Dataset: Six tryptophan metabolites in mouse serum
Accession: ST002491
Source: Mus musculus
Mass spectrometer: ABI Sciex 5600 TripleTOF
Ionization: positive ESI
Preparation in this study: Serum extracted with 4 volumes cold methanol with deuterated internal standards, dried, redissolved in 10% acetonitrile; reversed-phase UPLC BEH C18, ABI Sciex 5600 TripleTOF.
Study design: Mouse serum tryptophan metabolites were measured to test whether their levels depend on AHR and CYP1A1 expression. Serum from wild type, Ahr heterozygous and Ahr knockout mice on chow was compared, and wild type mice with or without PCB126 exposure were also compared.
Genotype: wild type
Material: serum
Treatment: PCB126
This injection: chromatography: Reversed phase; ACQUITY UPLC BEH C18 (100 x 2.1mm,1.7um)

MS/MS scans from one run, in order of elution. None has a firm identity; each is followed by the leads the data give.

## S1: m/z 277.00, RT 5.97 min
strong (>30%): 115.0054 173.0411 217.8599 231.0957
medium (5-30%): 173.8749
Reads as inorganic or metal-containing ion. A better scan would help confirm this.

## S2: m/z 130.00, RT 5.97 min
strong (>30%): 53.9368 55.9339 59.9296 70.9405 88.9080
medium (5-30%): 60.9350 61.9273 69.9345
Reads as inorganic or metal-containing ion.

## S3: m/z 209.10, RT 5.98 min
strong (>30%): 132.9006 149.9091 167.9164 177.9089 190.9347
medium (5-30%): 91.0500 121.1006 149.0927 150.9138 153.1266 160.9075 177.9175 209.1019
Reads as inorganic or metal-containing ion.

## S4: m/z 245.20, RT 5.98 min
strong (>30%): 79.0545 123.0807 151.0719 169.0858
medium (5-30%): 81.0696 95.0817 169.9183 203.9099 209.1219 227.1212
Reads as inorganic or metal-containing ion. A better scan would help confirm this.

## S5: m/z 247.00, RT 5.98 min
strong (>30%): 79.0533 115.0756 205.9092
Reads as inorganic or metal-containing ion. A better scan would help confirm this.

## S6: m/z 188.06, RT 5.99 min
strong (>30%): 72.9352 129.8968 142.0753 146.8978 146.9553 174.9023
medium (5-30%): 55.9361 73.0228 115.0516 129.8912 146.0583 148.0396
Reads as inorganic or metal-containing ion. A better scan would help confirm this.

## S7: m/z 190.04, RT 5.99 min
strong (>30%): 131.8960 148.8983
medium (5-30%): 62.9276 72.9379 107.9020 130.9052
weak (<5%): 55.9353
Reads as inorganic or metal-containing ion.

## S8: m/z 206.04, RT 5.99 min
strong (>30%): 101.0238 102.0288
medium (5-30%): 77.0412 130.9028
Reads as siloxane background ion. A better scan would help confirm this.

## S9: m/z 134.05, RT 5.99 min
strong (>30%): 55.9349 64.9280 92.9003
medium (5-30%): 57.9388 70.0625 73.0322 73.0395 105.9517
Reads as inorganic or metal-containing ion.

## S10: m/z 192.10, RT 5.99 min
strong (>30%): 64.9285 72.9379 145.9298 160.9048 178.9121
Reads as inorganic or metal-containing ion. A better scan would help confirm this.

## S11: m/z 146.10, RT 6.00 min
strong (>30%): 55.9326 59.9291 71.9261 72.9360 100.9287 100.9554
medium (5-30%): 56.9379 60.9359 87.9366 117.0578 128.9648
Reads as inorganic or metal-containing ion.

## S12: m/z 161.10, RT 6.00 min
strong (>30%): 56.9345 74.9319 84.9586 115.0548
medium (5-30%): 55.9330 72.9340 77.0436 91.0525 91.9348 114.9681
Reads as inorganic or metal-containing ion. A better scan would help confirm this.

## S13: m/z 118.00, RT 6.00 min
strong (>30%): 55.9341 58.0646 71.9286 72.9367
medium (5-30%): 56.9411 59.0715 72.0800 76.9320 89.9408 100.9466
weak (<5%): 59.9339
Reads as inorganic or metal-containing ion.

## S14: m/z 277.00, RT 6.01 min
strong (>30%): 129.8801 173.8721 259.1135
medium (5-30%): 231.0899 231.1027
Reads as inorganic or metal-containing ion. A better scan would help confirm this.

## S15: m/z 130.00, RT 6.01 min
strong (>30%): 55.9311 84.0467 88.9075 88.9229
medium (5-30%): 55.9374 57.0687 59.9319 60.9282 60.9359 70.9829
Reads as inorganic or metal-containing ion. A better scan would help confirm this.

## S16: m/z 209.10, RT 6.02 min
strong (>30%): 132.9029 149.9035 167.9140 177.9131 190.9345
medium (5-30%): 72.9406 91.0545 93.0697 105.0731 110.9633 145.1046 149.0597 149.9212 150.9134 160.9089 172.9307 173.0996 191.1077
Reads as inorganic or metal-containing ion.

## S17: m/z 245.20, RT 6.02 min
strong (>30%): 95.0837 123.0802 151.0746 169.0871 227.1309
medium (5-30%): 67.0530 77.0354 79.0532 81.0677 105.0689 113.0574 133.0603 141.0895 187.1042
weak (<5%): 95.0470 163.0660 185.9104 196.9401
Reads as inorganic or metal-containing ion. A better scan would help confirm this.

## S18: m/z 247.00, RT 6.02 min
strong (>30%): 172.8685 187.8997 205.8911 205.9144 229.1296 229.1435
Reads as inorganic or metal-containing ion. A better scan would help confirm this.

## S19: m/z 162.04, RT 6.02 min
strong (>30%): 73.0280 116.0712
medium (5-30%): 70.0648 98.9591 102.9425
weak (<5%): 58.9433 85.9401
No formula scored well. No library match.
